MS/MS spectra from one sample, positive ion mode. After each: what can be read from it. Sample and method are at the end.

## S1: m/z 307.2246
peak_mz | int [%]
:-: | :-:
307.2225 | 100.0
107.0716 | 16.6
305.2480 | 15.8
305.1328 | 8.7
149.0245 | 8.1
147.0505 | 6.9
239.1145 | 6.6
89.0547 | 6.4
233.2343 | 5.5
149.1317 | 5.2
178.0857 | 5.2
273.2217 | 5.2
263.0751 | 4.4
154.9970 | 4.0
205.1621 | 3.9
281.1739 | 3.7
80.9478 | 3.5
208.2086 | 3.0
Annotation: The ion is C17H32NaO3+. This ion alone may not settle the call. Retention time: 6.0 min.

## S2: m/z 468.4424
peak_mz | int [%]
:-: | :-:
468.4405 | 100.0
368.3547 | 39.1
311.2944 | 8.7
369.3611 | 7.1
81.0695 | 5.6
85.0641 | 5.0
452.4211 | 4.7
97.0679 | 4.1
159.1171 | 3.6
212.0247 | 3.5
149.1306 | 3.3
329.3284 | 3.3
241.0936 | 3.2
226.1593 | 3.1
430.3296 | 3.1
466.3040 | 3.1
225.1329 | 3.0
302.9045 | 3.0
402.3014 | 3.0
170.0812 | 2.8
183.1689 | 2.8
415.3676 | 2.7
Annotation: Ion formula probably C29H58NO3+. Retention time: 6.0 min.

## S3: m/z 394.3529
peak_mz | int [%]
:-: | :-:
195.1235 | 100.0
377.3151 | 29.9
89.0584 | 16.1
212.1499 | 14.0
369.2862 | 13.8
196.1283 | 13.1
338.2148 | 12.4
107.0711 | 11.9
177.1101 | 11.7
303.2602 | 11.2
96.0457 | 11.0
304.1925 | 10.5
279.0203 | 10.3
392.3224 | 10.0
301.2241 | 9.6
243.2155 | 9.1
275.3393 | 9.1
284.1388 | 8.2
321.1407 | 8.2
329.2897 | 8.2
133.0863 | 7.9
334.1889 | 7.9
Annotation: Ion formula probably C21H48NO5+. Retention time: 6.0 min.

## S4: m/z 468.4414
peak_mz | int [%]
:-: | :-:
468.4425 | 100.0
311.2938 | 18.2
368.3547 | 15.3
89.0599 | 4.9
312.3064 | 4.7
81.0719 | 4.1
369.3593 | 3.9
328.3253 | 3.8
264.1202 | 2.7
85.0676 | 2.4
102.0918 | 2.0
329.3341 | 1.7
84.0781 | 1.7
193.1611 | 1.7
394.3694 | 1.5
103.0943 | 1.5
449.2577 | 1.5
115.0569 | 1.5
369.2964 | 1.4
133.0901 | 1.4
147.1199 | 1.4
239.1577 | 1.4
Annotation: C29H58NO3+; most likely C29H57NO3 as [M+H]+. No structure assigned. Retention time: 6.0 min.

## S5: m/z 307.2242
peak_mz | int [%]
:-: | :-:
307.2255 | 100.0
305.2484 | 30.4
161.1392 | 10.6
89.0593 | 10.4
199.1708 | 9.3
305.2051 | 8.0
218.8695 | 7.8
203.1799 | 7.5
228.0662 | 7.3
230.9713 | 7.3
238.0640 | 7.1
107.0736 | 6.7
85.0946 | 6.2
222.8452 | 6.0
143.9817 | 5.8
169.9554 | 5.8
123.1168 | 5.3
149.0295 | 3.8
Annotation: The ion is C17H32NaO3+. This ion alone may not settle the call. Retention time: 6.0 min.

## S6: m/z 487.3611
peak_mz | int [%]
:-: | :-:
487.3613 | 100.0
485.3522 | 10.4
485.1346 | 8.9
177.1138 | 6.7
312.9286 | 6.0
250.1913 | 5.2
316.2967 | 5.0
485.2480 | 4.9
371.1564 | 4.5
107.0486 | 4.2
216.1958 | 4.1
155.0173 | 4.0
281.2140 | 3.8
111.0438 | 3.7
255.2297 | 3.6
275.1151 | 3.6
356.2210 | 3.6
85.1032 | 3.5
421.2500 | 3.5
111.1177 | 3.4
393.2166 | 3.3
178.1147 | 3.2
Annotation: Low-mass fragments fit 111.1177 C8H15+. No formula scored well. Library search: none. Retention time: 6.0 min.

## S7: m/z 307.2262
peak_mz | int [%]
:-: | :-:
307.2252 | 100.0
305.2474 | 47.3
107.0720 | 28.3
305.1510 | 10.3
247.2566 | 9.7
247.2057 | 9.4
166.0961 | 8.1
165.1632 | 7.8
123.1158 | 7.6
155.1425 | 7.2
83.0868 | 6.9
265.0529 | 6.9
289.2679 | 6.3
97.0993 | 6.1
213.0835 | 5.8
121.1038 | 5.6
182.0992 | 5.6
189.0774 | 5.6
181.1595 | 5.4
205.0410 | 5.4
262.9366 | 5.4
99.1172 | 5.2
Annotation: Ion formula probably C17H32NaO3+. This ion alone may not settle the call. Retention time: 6.0 min.

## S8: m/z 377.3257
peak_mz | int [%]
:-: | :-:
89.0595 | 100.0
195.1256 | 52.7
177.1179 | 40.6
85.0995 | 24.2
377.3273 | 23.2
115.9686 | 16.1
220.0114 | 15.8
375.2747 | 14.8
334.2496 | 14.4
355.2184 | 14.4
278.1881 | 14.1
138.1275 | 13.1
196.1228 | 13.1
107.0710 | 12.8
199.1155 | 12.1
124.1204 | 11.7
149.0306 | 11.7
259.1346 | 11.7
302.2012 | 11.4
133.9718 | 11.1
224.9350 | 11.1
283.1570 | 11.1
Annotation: Ion formula probably C21H45O5+. Much of the strong signal is not assigned to this ion. Retention time: 6.0 min.

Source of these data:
Instrument: maXis
Run type: blank
Method: RP C18 LC-MS/MS positive, maXis qTOF
Study: AMG 500 antibiotics 09222016
Repository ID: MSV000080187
